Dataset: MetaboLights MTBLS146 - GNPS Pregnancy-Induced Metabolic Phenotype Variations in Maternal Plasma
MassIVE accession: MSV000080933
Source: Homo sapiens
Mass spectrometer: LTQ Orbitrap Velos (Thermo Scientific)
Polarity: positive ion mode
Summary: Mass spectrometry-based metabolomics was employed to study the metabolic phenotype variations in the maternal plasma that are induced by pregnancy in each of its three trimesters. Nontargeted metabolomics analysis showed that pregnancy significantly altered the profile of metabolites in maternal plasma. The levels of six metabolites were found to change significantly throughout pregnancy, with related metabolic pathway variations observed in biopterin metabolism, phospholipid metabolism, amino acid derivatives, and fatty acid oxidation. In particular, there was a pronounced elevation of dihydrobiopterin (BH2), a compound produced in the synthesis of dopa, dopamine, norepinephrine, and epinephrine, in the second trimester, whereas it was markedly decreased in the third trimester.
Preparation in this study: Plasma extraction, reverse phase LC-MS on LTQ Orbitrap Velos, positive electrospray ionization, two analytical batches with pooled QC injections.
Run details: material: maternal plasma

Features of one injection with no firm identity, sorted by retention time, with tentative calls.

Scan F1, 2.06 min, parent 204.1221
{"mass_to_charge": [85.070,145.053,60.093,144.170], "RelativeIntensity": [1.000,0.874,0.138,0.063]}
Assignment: Ion formula C9H18NO4+; adduct and structure open. A better scan would help confirm this. Much of the strong signal is not assigned to this ion.

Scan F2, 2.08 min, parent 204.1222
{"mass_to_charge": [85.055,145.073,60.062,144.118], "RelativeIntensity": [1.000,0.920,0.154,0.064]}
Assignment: Ion formula C9H18NO4+; adduct and structure open. A better scan would help confirm this. Much of the strong signal is not assigned to this ion.

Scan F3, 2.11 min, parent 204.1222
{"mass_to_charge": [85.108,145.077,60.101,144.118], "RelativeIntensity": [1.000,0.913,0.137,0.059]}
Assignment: Ion formula C9H18NO4+; adduct and structure open. A better scan would help confirm this. Much of the strong signal is not assigned to this ion.

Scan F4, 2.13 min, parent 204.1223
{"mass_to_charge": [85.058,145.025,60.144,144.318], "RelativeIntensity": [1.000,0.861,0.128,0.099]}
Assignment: Ion formula C9H18NO4+; adduct and structure open. A better scan would help confirm this. Much of the strong signal is not assigned to this ion.

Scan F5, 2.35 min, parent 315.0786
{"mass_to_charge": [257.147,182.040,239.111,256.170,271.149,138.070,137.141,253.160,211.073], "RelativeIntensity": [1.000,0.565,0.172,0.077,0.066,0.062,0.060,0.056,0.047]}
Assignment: Tentative composition C10H16N2NaO8+. A better scan would help confirm this. Much of the strong signal is not assigned to this ion.

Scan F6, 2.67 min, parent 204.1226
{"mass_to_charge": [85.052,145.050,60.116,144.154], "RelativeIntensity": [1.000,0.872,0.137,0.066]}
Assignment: Tentative composition C9H18NO4+. A better scan would help confirm this. Confidence 0.75.
Peaks: 145.050 C6H9O4+ loss of C3H9N

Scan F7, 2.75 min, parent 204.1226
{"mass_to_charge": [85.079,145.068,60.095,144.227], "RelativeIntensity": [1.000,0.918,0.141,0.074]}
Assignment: Tentative composition C9H18NO4+. A better scan would help confirm this. Much of the strong signal is not assigned to this ion.

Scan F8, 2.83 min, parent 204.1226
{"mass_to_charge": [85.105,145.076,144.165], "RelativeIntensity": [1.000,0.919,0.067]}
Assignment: Tentative composition C9H18NO4+. A better scan would help confirm this. Much of the strong signal is not assigned to this ion.

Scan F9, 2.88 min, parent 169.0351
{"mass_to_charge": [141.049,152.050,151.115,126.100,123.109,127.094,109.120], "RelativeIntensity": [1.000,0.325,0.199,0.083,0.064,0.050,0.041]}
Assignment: Tentative composition C5H5N4O3+. A better scan would help confirm this. Much of the strong signal is not assigned to this ion.

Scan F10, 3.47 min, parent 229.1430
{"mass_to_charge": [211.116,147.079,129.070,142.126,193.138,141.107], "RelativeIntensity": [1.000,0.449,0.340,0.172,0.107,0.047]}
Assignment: Tentative composition C12H21O4+. A better scan would help confirm this. Much of the strong signal is not assigned to this ion.

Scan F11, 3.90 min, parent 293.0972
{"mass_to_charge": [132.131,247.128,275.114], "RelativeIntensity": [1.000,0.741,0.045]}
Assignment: Tentative composition C10H17N2O8+. This ion alone may not settle the call. Much of the strong signal is not assigned to this ion.

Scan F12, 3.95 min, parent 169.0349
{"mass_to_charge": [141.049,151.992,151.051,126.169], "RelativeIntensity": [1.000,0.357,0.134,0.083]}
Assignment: Ion formula C5H5N4O3+; adduct and structure open. A better scan would help confirm this. Much of the strong signal is not assigned to this ion.

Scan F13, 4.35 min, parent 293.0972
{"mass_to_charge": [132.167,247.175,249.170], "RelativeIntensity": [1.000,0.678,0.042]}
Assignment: Tentative composition C10H17N2O8+. This ion alone may not settle the call. Much of the strong signal is not assigned to this ion.

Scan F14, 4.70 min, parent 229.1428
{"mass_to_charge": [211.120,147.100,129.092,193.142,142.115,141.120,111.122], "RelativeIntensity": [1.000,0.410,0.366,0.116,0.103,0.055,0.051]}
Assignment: Tentative composition C12H21O4+. A better scan would help confirm this. Much of the strong signal is not assigned to this ion.

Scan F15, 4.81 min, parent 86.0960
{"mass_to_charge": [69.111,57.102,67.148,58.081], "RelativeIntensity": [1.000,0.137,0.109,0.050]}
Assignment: Tentative composition C5H12N+. A better scan would help confirm this. Much of the strong signal is not assigned to this ion.

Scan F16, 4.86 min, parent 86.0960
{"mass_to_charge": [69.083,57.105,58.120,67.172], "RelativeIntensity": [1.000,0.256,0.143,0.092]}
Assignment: Tentative composition C5H12N+. A better scan would help confirm this. Much of the strong signal is not assigned to this ion.

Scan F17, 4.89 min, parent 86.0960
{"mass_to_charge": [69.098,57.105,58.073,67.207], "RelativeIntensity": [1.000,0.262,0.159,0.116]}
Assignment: Tentative composition C5H12N+. A better scan would help confirm this. Much of the strong signal is not assigned to this ion.

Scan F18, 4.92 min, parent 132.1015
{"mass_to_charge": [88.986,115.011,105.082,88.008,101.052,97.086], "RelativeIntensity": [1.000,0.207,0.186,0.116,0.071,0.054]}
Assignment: Tentative composition C6H14NO2+. A better scan would help confirm this. Much of the strong signal is not assigned to this ion.

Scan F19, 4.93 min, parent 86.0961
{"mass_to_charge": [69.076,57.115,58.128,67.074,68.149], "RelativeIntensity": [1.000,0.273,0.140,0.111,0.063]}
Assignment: Tentative composition C5H12N+. A better scan would help confirm this. Much of the strong signal is not assigned to this ion.

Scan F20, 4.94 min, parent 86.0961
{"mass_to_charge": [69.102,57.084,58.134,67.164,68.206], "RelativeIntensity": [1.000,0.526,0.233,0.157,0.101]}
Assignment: Tentative composition C5H12N+. A better scan would help confirm this. Much of the strong signal is not assigned to this ion.

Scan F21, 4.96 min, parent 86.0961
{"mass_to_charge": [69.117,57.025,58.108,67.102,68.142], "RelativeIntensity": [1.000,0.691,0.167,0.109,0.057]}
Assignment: Tentative composition C5H12N+. A better scan would help confirm this. Much of the strong signal is not assigned to this ion.

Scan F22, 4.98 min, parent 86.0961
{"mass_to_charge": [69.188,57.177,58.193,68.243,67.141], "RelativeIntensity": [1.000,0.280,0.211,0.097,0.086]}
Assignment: Tentative composition C5H12N+. A better scan would help confirm this. Much of the strong signal is not assigned to this ion.

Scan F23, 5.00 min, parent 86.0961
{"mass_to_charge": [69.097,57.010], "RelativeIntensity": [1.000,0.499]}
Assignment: Tentative composition C5H12N+. A better scan would help confirm this. Much of the strong signal is not assigned to this ion.

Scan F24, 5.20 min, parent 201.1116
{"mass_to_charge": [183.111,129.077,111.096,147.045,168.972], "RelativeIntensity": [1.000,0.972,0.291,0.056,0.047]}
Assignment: Tentative composition C10H17O4+. A better scan would help confirm this. Much of the strong signal is not assigned to this ion.

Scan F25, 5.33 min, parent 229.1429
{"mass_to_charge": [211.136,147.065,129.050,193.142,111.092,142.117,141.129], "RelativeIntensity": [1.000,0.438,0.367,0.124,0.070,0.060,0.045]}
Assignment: Tentative composition C12H21O4+. A better scan would help confirm this.

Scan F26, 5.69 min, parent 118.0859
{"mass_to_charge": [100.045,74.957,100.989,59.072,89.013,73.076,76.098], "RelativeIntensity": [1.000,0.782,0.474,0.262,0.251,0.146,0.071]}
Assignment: Tentative composition C5H12NO2+. A better scan would help confirm this. Much of the strong signal is not assigned to this ion.

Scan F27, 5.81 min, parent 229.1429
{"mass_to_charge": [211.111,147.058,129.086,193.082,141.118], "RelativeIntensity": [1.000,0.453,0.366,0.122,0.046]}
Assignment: Tentative composition C12H21O4+. A better scan would help confirm this. Much of the strong signal is not assigned to this ion.

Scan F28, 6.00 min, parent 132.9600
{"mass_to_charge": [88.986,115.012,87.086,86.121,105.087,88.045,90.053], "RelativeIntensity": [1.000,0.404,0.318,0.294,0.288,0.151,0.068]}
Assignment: Reads as inorganic or metal-containing ion. A better scan would help confirm this. Confidence 0.78.

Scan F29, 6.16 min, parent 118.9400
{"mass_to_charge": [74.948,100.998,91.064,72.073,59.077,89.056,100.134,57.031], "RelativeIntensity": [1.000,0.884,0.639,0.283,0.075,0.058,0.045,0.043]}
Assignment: Reads as inorganic or metal-containing ion. A better scan would help confirm this. Confidence 0.78.

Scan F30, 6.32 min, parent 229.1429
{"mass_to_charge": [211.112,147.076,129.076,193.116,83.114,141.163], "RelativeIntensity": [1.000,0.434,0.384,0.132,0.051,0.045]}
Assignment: Tentative composition C12H21O4+. A better scan would help confirm this. Much of the strong signal is not assigned to this ion.

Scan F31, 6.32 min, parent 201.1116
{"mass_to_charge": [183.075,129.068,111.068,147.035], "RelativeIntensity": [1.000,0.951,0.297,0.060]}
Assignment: Tentative composition C10H17O4+. A better scan would help confirm this. Much of the strong signal is not assigned to this ion.

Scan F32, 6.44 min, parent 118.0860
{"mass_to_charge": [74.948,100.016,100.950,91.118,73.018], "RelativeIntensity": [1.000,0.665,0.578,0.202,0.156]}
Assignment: Tentative composition C5H12NO2+. Much of the strong signal is not assigned to this ion.

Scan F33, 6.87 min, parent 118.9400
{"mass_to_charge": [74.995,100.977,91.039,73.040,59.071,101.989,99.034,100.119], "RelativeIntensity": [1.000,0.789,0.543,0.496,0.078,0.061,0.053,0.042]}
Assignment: Reads as inorganic or metal-containing ion. A better scan would help confirm this. Confidence 0.78.

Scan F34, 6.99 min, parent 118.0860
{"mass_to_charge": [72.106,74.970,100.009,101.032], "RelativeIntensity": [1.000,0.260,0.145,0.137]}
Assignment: Tentative composition C5H12NO2+. Much of the strong signal is not assigned to this ion.
